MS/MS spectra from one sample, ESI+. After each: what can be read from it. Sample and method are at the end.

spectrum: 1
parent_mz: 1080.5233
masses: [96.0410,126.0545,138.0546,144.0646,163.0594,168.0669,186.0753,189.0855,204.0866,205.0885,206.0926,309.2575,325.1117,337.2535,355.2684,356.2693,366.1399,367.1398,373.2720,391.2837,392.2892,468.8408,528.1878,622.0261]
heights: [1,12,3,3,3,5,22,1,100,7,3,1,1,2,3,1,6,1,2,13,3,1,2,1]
label: [null,"C6H8NO2+",null,null,null,null,"C8H12NO4+",null,"C8H14NO5+",null,null,null,null,null,null,null,null,null,null,"C24H39O4+",null,null,null,null]
Result: Best ion formula, uncertain: C50H82NO24+. Retention 4.5 min.

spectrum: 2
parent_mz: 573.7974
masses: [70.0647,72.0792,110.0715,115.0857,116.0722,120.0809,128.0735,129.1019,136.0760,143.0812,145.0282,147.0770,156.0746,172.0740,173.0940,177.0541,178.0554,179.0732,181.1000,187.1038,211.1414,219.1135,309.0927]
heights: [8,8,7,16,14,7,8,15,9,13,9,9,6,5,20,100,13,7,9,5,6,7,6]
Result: Fragments with one fitting formula: 143.0812 C6H11N2O2+, 136.0760 C8H10NO+, 129.1019 C6H13N2O+, 120.0809 C8H10N+, 70.0647 C4H8N+. Formula: undetermined. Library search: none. Retention 2.8 min.

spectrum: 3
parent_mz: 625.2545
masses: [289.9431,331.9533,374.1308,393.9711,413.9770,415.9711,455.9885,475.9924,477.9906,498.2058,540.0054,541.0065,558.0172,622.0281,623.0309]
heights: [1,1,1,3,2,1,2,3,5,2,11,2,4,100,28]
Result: Best ion formula, uncertain: C36H37N2O8+. Some main peaks are unassigned, so the spectrum may be mixed. Retention 4.8 min.

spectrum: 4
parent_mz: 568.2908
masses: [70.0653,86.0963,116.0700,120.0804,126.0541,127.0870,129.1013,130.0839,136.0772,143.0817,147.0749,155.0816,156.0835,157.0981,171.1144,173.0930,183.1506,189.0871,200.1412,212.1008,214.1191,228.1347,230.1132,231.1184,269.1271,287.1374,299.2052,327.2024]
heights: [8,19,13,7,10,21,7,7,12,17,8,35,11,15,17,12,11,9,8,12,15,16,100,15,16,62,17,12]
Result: Fragments with one fitting formula: 155.0816 C7H11N2O2+, 143.0817 C6H11N2O2+, 120.0804 C8H10N+, 116.0700 C5H10NO2+, 86.0963 C5H12N+, 70.0653 C4H8N+. Formula: undetermined. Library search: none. Retention 2.9 min.

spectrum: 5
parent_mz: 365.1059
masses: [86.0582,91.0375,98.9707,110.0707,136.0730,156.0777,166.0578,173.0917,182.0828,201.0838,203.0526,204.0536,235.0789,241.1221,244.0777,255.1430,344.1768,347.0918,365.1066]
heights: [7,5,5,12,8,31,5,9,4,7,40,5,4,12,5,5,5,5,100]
label: [null,null,null,null,null,null,null,null,null,null,"C6H12NaO6+ (C6H10O5 lost)",null,"C7H16NaO7+ (C5H6O4 lost)",null,null,null,null,null,"C12H22NaO11+ precursor"]
Result: Best ion formula, uncertain: C12H22NaO11+. Retention 0.2 min.

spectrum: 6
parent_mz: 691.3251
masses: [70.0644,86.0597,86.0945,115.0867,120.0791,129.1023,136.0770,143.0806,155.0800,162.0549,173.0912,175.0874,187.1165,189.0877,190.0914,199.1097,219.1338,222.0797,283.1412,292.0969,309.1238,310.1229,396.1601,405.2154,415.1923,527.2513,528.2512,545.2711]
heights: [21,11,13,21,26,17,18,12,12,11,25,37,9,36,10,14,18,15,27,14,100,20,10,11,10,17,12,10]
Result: Fragments with one fitting formula: 173.0912 C7H13N2O3+, 129.1023 C6H13N2O+, 115.0867 C5H11N2O+, 86.0597 C4H8NO+, 70.0644 C4H8N+. Formula: undetermined. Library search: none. Retention 3.1 min.

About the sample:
Organism or sample type: Acinonyx jubatus
MS platform: maXis
This injection: material: feces; time: day 18 of diet change; health: healthy
Dataset: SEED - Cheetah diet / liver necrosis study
Tags: cheetah, liver, diet, food, fecal
